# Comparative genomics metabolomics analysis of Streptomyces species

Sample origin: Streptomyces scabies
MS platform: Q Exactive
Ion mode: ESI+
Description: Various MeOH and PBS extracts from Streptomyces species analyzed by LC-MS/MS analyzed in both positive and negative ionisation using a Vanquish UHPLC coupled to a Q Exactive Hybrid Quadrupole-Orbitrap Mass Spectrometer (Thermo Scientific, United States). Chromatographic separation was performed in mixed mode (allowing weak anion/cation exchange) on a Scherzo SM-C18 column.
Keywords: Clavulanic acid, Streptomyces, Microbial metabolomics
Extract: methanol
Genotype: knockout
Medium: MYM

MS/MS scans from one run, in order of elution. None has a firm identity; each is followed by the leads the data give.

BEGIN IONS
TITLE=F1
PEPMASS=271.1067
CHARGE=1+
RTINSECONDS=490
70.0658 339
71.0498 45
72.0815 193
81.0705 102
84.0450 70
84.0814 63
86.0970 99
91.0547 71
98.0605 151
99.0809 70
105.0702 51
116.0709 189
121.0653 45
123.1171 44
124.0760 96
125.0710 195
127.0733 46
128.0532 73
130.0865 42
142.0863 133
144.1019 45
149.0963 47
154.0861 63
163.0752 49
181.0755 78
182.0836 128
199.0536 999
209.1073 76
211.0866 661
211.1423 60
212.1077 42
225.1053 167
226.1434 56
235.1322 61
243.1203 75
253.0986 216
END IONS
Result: Mass differences fit C2H4O2 to 211.0866. Fragments with one fitting formula: 142.0863 C7H12NO2+, 125.0710 C6H9N2O+, 124.0760 C7H10NO+, 116.0709 C5H10NO2+, 105.0702 C8H9+, 99.0809 C6H11O+, 98.0605 C5H8NO+, 91.0547 C7H7+, 86.0970 C5H12N+, 84.0814 C5H10N+, 84.0450 C4H6NO+, 81.0705 C6H9+, 72.0815 C4H10N+, 70.0658 C4H8N+. No confident formula. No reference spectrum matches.

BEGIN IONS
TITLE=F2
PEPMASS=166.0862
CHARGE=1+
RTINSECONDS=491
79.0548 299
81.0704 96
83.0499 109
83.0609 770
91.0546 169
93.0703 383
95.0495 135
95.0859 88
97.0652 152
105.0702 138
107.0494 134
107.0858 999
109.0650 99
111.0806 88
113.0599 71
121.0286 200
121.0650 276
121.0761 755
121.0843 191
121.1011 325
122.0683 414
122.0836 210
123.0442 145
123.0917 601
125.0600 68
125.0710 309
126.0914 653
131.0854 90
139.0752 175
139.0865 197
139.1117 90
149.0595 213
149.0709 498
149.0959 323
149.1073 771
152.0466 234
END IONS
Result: C9H12NO2+; most likely C9H11NO2 as [M+H]+. No structure assigned. Much of the strong signal is not assigned to this ion.

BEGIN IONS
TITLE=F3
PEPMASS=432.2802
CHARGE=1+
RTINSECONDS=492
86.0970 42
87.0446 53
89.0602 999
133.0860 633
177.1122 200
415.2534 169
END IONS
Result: Likely Nonaethylene glycol, OCCOCCOCCOCCOCCOCCOCCOCCOCCO (C18H38O10, [M+NH4]+). Confidence 0.88.
Assigned peaks: 87.0446: C4H7O2+; 89.0602: C4H9O2+; 133.0860: C6H13O3+; 177.1122: C8H17O4+; 415.2534: C18H39O10+ loss of NH3
Structure candidates for C18H38O10 [M+NH4]+, most likely first: Nonaethylene glycol, OCCOCCOCCOCCOCCOCCOCCOCCOCCO 0.88; not listed 0.12

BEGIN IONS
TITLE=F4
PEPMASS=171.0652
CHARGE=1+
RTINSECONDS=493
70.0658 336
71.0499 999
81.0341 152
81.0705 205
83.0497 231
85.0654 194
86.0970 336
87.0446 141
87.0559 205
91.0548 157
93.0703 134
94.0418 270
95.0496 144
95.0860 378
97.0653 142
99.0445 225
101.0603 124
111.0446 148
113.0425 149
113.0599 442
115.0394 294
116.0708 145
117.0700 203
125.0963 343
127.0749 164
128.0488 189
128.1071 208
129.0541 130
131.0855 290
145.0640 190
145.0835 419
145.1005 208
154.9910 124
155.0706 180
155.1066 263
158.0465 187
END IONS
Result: Mass differences fit CO2 to 127.0749, C2H4O2 to 111.0446, C2H2O3 to 97.0653, C3H2O3 to 85.0654. Fragments with one fitting formula: 155.0706 C8H11O3+, 117.0700 C9H9+, 115.0394 C5H7O3+, 113.0599 C6H9O2+, 111.0446 C6H7O2+, 101.0603 C5H9O2+, 99.0445 C5H7O2+, 97.0653 C6H9O+, 95.0860 C7H11+, 95.0496 C6H7O+, 93.0703 C7H9+, 91.0548 C7H7+, 87.0446 C4H7O2+, 85.0654 C5H9O+, 83.0497 C5H7O+, 81.0705 C6H9+, 81.0341 C5H5O+, 71.0499 C4H7O+. No confident formula. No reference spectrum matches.

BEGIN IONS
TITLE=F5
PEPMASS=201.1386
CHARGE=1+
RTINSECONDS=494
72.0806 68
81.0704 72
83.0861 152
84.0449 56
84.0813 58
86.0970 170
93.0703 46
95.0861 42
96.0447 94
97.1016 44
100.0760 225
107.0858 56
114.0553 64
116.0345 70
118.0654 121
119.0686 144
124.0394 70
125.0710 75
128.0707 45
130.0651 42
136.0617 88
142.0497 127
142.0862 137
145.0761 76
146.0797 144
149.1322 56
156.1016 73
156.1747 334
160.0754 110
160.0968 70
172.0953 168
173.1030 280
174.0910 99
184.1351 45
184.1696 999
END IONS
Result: Fragments with one fitting formula: 145.0761 C9H9N2+, 118.0654 C8H8N+, 107.0858 C8H11+, 86.0970 C5H12N+, 84.0813 C5H10N+, 83.0861 C6H11+, 81.0704 C6H9+. No confident formula. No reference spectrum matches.

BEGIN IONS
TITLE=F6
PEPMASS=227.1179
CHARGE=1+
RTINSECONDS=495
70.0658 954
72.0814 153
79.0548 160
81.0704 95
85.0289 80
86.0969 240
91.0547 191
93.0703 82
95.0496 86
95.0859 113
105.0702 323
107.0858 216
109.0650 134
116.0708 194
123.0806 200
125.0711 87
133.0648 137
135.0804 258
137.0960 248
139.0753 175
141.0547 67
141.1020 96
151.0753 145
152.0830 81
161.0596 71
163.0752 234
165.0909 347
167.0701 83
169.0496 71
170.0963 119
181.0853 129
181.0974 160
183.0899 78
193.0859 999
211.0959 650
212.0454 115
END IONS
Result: Tentative composition C14H15N2O+. This scan alone may not settle the call.

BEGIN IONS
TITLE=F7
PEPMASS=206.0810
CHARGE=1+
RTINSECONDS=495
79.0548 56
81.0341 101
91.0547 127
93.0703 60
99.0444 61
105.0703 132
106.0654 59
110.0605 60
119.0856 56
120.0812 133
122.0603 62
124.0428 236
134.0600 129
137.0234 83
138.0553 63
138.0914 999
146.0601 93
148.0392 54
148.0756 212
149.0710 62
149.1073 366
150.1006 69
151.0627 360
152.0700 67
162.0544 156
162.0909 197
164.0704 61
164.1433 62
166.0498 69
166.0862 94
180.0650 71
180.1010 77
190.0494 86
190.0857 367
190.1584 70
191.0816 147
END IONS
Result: C11H12NO3+; most likely C11H11NO3 as [M+H]+. No structure assigned. Confidence 0.84.
Assigned peaks: 79.0548: C6H7+; 81.0341: C5H5O+; 91.0547: C7H7+; 93.0703: C7H9+; 99.0444: C5H7O2+; 105.0703: C8H9+; 106.0654: C7H8N+; 110.0605: C6H8NO+ loss of C5H4O2; 119.0856: C9H11+ loss of C2HNO3; 120.0812: C8H10N+ loss of C3H2O3; 122.0603: C7H8NO+ loss of C4H4O2; 134.0600: C8H8NO+ loss of C3H4O2; 137.0234: C7H5O3+ loss of C4H7N; 138.0553: C7H8NO2+ loss of C4H4O; 146.0601: C9H8NO+ loss of C2H4O2; 148.0392: C8H6NO2+ loss of C3H6O; 148.0756: C9H10NO+ loss of C2H2O2; 151.0627: C8H9NO2+•; 152.0700: C8H10NO2+ loss of C3H2O; 162.0544: C9H8NO2+ loss of C2H4O; 162.0909: C10H12NO+ loss of CO2; 164.0704: C9H10NO2+ loss of C2H2O; 166.0498: C8H8NO3+ loss of C3H4; 180.0650: C9H10NO3+ loss of C2H2; 190.0494: C10H8NO3+ loss of CH4

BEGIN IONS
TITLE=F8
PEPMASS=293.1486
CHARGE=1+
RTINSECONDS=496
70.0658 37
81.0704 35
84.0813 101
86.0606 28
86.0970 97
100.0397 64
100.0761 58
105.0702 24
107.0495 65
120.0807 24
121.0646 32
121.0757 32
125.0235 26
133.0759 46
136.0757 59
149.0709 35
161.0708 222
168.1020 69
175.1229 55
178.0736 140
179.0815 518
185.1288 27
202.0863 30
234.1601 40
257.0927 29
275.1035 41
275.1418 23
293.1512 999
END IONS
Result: Tentative composition C15H21N2O4+. This scan alone may not settle the call. Confidence 0.72.
Assigned peaks: 70.0658: C4H8N+; 81.0704: C6H9+; 84.0813: C5H10N+; 86.0606: C4H8NO+; 86.0970: C5H12N+; 100.0397: C4H6NO2+; 100.0761: C5H10NO+; 105.0702: C8H9+; 107.0495: C7H7O+; 120.0807: C8H10N+; 121.0646: C8H9O+; 121.0757: C7H9N2+; 125.0235: C6H5O3+; 133.0759: C8H9N2+; 136.0757: C8H10NO+; 149.0709: C8H9N2O+; 161.0708: C9H9N2O+; 168.1020: C9H14NO2+; 175.1229: C11H15N2+; 178.0736: C9H10N2O2+•; 179.0815: C9H11N2O2+; 185.1288: C9H17N2O2+; 202.0863: C12H12NO2+ loss of C3H9NO2; 293.1512: precursor

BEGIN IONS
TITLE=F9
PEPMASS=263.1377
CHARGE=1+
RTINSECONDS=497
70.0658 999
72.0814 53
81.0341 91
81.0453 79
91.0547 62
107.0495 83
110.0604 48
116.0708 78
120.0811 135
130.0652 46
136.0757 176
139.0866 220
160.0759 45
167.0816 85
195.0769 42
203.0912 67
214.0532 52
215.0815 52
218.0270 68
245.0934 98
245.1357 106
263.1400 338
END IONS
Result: Fragments with one fitting formula: 167.0816 C8H11N2O2+, 139.0866 C7H11N2O+, 136.0757 C8H10NO+, 120.0811 C8H10N+, 116.0708 C5H10NO2+, 107.0495 C7H7O+, 91.0547 C7H7+, 81.0453 C4H5N2+, 81.0341 C5H5O+, 72.0814 C4H10N+, 70.0658 C4H8N+. No confident formula. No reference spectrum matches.

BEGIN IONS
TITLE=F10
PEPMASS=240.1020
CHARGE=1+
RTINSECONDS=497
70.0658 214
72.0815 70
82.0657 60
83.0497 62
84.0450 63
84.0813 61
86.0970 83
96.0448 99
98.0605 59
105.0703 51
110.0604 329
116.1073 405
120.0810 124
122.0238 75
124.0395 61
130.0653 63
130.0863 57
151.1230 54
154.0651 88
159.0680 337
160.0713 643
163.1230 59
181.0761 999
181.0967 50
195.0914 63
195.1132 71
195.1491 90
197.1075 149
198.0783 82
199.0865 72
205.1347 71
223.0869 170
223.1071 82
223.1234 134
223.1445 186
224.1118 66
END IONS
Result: Fragments with one fitting formula: 163.1230 C10H15N2+, 151.1230 C9H15N2+, 130.0863 C6H12NO2+, 130.0653 C9H8N+, 120.0810 C8H10N+, 116.1073 C6H14NO+, 105.0703 C8H9+, 96.0448 C5H6NO+, 86.0970 C5H12N+, 84.0813 C5H10N+, 84.0450 C4H6NO+, 83.0497 C5H7O+, 82.0657 C5H8N+, 72.0815 C4H10N+, 70.0658 C4H8N+. No confident formula. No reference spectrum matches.

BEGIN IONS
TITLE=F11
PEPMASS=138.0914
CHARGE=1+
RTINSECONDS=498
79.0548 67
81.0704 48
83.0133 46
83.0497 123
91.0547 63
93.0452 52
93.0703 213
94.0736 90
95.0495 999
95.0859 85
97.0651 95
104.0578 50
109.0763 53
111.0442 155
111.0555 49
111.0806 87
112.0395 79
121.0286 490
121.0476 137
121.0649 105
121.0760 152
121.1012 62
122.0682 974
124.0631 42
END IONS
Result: Ion formula C8H12NO+; adduct and structure open. Much of the strong signal is not assigned to this ion.

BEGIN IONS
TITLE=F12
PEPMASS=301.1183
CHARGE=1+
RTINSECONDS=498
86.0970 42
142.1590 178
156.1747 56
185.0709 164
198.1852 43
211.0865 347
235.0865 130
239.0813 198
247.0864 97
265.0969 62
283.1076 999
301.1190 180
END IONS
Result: [M+H]+ of C16H16N2O4; best candidate, uncertain: 3,4,5-trihydroxy-1-(9H-pyrido[3,4-b]indol-1-yl)pentan-1-one, O=C(CC(O)C(O)CO)c1nccc2c1[nH]c1ccccc12. Confidence 0.63.
Assigned peaks: 185.0709: C11H9N2O+; 211.0865: C13H11N2O+ loss of C3H6O3; 235.0865: C15H11N2O+ loss of CH6O3; 239.0813: C14H11N2O2+ loss of C2H6O2; 247.0864: C16H11N2O+ loss of 3 H2O; 265.0969: C16H13N2O2+ loss of 2 H2O; 283.1076: C16H15N2O3+ loss of H2O; 301.1190: precursor
Structure candidates for C16H16N2O4 [M+H]+, most likely first: 3,4,5-trihydroxy-1-(9H-pyrido[3,4-b]indol-1-yl)pentan-1-one, O=C(CC(O)C(O)CO)c1nccc2c1[nH]c1ccccc12 0.63; 3,4,5-trihydroxy-2-(9H-pyrido[3,4-b]indol-1-yl)pentanal, O=CC(c1nccc2c1[nH]c1ccccc12)C(O)C(O)CO 0.03; not listed 0.34

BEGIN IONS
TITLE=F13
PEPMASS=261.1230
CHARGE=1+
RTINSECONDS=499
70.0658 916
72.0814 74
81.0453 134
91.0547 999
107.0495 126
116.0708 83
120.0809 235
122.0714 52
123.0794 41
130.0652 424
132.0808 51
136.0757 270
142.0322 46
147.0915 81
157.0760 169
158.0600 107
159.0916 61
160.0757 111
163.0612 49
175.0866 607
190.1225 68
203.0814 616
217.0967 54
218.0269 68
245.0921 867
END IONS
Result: C14H17N2O3+; most likely C14H16N2O3 as [M+H]+. No structure assigned. Confidence 0.77.
Assigned peaks: 70.0658: C4H8N+; 72.0814: C4H10N+; 81.0453: C4H5N2+; 91.0547: C7H7+; 107.0495: C7H7O+; 116.0708: C5H10NO2+; 120.0809: C8H10N+; 130.0652: C9H8N+; 132.0808: C9H10N+; 136.0757: C8H10NO+; 147.0915: C9H11N2+; 157.0760: C10H9N2+; 158.0600: C10H8NO+; 159.0916: C10H11N2+; 160.0757: C10H10NO+; 175.0866: C10H11N2O+ loss of C4H6O2; 190.1225: C12H16NO+ loss of C2HNO2; 203.0814: C11H11N2O2+ loss of C3H6O; 217.0967: C12H13N2O2+ loss of C2H4O; 245.0921: C13H13N2O3+ loss of CH4

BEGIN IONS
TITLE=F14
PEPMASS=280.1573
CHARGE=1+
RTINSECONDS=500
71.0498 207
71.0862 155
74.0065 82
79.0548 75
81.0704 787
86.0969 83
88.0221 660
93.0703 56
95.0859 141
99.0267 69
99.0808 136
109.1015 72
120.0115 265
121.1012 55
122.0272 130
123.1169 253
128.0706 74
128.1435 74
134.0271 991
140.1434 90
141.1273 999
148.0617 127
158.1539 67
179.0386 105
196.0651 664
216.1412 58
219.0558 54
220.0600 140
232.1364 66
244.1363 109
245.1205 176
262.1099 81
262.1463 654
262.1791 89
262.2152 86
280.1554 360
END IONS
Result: [M+H]+ of C12H25NO4S; best candidate, uncertain: S-(1,4-dihydroxynonan-3-yl)-cysteine, CCCCCC(O)C(CCO)SCC(N)C(=O)O. Confidence 0.59.
Assigned peaks: 71.0498: C4H7O+; 71.0862: C5H11+; 74.0065: C2H4NS+; 79.0548: C6H7+; 81.0704: C6H9+; 86.0969: C5H12N+; 88.0221: C3H6NS+; 93.0703: C7H9+; 95.0859: C7H11+; 99.0267: C5H7S+; 99.0808: C6H11O+; 109.1015: C8H13+; 120.0115: C3H6NO2S+; 121.1012: C9H13+; 122.0272: C3H8NO2S+; 123.1169: C9H15+; 128.0706: C6H10NO2+; 128.1435: C8H18N+; 134.0271: C4H8NO2S+; 140.1434: C9H18N+; 141.1273: C9H17O+; 158.1539: C9H20NO+; 196.0651: C6H14NO4S+ loss of C6H12; 216.1412: C11H22NOS+ loss of CH2O2 + H2O; 232.1364: C11H22NO2S+ loss of CH4O2; 244.1363: C12H22NO2S+ loss of 2 H2O; 245.1205: C12H21O3S+ loss of H2O + NH3; 280.1554: precursor
Structure candidates for C12H25NO4S [M+H]+, most likely first: S-(1,4-dihydroxynonan-3-yl)-cysteine, CCCCCC(O)C(CCO)SCC(N)C(=O)O 0.59; not listed 0.41

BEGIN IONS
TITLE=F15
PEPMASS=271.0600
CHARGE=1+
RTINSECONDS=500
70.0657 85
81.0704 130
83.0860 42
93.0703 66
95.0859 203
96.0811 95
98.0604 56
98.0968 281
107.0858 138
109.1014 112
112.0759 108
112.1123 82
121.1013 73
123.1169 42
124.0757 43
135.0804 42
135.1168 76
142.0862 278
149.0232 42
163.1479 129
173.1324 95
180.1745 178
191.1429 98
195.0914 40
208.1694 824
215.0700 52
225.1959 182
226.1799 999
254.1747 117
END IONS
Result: Tentative composition C15H11O5+. Much of the strong signal is not assigned to this ion.

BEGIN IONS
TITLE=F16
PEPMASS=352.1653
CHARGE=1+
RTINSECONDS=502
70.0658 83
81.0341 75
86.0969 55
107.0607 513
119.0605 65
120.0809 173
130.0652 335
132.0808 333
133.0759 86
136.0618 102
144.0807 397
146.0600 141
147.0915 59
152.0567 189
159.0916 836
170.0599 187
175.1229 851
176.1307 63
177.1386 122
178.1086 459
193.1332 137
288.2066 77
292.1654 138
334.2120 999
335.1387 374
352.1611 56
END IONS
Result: Ion formula C20H22N3O3+; adduct and structure open. Confidence 0.99.
Assigned peaks: 70.0658: C4H8N+; 81.0341: C5H5O+; 86.0969: C5H12N+; 107.0607: C6H7N2+; 119.0605: C7H7N2+; 120.0809: C8H10N+; 130.0652: C9H8N+; 132.0808: C9H10N+; 133.0759: C8H9N2+; 144.0807: C10H10N+; 146.0600: C9H8NO+; 147.0915: C9H11N2+; 159.0916: C10H11N2+; 170.0599: C11H8NO+; 175.1229: C11H15N2+; 177.1386: C11H17N2+; 193.1332: C11H17N2O+; 335.1387: C20H19N2O3+ loss of NH3
